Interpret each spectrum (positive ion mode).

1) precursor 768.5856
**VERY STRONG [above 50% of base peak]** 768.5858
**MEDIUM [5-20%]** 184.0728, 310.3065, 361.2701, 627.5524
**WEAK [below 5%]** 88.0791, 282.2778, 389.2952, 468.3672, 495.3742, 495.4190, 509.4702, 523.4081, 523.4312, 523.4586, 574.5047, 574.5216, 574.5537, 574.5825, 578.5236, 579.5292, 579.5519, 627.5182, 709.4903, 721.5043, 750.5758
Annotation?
Precursor loses H2O to 750.5758. Tentative composition C42H84NNaO7P+. This ion alone may not settle the call. (p = 0.71). Elutes at 8.6 min.

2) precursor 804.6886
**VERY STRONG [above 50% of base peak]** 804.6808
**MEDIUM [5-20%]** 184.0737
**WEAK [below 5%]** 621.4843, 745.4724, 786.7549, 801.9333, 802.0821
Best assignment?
Tentative composition C46H95NO7P+. (p = 0.59). Elutes at 8.8 min.

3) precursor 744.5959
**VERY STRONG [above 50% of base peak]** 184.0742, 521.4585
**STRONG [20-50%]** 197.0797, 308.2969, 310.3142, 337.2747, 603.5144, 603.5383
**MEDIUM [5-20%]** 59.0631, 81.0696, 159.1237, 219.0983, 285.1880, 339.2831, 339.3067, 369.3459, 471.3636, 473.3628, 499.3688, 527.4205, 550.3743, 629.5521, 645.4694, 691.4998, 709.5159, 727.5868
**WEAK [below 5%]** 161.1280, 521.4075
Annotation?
Low-mass fragments fit 159.1237 C6H15N4O+, 81.0696 C6H9+. Elutes at 9.0 min.

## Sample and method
Species: Homo sapiens
Time: about 3 weeks, before tenth ECT
Treatment: electroconvulsive therapy
Material: blood plasma
Clinical group: treatment-resistant depression
Method: QTOF positive mode
Dataset: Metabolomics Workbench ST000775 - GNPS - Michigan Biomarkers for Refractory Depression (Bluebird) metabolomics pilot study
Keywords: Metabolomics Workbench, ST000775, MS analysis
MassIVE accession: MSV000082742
